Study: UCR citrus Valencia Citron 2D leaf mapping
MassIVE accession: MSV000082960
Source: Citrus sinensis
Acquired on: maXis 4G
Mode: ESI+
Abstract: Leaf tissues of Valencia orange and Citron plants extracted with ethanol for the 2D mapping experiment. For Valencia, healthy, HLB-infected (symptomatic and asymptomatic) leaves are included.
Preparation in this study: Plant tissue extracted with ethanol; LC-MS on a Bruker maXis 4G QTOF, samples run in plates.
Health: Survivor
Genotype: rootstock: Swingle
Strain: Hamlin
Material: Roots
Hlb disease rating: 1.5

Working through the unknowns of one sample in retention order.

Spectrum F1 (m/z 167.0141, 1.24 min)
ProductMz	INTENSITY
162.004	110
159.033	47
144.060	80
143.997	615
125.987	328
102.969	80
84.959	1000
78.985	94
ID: Likely manganese adduct ion: MnC6H10NO+. (p = 0.63)

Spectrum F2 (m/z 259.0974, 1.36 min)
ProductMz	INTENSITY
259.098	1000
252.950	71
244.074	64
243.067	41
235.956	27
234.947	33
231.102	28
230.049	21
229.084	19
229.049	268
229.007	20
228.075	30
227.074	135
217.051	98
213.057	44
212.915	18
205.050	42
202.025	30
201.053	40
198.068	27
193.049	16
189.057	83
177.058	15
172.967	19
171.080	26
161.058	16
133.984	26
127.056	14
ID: Ion C15H15O4+, likely [M+H]+ of C15H14O4; structure open. (p = 0.86).
Fragment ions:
259.098 = precursor
243.067 = C14H11O4+
231.102 = C14H15O3+
229.084 = C14H13O3+
229.049 = C13H9O4+
217.051 = C12H9O4+
205.050 = C11H9O4+
201.053 = C12H9O3+
193.049 = C10H9O4+
171.080 = C12H11O+
Structure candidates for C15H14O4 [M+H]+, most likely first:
0.24 Xanthoxyletin, COc1c2c(cc3oc(=O)ccc13)OC(C)(C)C=C2
0.07 5-Methoxyseselin, COc1cc2c(c3oc(=O)ccc13)C=CC(C)(C)O2
0.69 not listed

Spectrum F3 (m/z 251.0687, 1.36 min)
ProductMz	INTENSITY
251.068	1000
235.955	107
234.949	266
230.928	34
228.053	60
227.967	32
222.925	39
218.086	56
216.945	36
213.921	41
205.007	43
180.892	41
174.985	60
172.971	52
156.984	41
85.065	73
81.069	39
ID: Ion formula probably C14H12NaO3+. This ion alone may not settle the call.

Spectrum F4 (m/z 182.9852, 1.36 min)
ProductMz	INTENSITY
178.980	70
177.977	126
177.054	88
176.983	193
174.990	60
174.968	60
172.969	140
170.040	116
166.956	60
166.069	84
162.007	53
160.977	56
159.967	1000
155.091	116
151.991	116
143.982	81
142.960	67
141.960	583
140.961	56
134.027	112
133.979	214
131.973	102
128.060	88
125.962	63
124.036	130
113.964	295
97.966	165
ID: Reads as inorganic or metal-containing ion. A better scan would help confirm this. (p = 0.78)

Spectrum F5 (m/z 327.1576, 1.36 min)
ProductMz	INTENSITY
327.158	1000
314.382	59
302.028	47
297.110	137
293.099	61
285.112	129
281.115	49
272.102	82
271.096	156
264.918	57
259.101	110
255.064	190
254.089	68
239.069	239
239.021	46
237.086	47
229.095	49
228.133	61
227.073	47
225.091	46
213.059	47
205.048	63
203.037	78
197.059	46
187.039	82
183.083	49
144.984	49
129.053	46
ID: Ion formula probably C20H23O4+.

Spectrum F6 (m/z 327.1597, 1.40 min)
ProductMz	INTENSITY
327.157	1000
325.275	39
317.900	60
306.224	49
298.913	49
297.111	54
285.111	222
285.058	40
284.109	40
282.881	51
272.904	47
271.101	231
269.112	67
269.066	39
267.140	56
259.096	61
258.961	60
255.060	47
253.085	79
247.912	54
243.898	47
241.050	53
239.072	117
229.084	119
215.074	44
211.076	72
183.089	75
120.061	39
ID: Ion C20H23O4+, likely [M+H]+ of C20H22O4; structure open.

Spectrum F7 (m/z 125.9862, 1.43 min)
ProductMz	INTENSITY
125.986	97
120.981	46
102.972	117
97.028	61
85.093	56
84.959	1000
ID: Likely calcium adduct ion: CaC3H4NO2+. A better scan would help confirm this. (p = 0.81)

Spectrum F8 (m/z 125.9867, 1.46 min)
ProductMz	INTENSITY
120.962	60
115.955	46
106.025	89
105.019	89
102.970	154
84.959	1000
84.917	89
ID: Likely calcium adduct ion: CaC3H4NO2+. (p = 0.85)

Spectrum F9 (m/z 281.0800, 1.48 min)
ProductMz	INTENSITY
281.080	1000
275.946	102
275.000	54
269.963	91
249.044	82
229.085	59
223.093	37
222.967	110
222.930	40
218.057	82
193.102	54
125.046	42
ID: The ion is C15H14NaO4+. This ion alone may not settle the call.

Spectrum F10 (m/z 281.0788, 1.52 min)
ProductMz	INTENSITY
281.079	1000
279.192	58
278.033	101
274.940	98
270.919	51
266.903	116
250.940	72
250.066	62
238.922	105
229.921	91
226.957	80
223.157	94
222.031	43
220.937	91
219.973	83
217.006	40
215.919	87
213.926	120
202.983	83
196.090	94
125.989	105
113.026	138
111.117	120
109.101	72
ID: The ion is C15H14NaO4+. This ion alone may not settle the call.

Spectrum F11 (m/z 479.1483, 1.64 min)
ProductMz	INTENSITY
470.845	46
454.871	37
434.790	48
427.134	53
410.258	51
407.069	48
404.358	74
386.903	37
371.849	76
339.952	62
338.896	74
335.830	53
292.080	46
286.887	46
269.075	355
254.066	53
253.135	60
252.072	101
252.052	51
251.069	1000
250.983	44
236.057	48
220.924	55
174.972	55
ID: The ion is C28H24NaO6+. A better scan would help confirm this. (p = 0.97)

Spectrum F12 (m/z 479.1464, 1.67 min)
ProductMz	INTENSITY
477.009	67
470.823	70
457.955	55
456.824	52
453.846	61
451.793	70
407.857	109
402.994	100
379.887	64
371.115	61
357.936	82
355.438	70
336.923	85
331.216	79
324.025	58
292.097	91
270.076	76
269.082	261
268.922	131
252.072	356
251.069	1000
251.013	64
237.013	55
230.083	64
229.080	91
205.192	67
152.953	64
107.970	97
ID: The ion is C28H24NaO6+. A better scan would help confirm this. (p = 0.97).
Fragment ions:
269.082 = C16H13O4+

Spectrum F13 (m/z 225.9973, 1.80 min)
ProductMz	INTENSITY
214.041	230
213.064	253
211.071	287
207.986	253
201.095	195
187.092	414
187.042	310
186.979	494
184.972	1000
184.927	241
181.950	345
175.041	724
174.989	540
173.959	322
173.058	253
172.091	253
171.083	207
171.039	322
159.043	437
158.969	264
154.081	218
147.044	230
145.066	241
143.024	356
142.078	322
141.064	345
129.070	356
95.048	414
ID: Losses from the precursor: H2O to 207.986.

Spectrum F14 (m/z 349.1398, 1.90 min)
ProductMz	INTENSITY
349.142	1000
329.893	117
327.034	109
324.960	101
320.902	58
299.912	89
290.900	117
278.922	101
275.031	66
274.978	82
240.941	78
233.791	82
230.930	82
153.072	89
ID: Ion formula probably C20H22NaO4+. This ion alone may not settle the call.

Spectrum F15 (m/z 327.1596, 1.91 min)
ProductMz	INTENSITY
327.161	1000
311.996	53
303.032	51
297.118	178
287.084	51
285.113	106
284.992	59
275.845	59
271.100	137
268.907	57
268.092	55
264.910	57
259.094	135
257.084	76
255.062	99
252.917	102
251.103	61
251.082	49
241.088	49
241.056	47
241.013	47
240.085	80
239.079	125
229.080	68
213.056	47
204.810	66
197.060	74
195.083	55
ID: Ion C20H23O4+, likely [M+H]+ of C20H22O4; structure open.

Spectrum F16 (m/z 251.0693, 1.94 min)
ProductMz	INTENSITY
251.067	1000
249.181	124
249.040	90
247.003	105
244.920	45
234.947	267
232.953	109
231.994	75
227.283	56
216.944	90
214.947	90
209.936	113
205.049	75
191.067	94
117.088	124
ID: The ion is C14H12NaO3+. This ion alone may not settle the call.

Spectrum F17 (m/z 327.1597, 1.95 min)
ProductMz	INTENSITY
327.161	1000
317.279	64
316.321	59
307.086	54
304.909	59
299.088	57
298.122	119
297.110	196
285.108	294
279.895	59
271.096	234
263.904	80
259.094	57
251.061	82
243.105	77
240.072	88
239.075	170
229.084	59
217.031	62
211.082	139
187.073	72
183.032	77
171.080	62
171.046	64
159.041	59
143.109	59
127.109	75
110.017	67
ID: Ion formula probably C20H23O4+.

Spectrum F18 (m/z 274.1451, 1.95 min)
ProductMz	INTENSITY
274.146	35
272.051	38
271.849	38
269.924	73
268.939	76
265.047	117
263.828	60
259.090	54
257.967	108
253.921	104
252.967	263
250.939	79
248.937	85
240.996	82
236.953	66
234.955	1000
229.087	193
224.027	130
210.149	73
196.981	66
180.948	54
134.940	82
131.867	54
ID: The ion is C16H20NO3+. A better scan would help confirm this. Some main peaks are unassigned, so the spectrum may be mixed.

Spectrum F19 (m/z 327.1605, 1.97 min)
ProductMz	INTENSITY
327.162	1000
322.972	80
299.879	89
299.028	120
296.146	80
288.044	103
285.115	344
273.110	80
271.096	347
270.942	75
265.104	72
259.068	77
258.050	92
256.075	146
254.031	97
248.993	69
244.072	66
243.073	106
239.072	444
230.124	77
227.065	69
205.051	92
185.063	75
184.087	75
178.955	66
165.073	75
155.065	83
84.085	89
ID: Losses from the precursor: C3H6 to 285.115, C4H8 to 271.096.
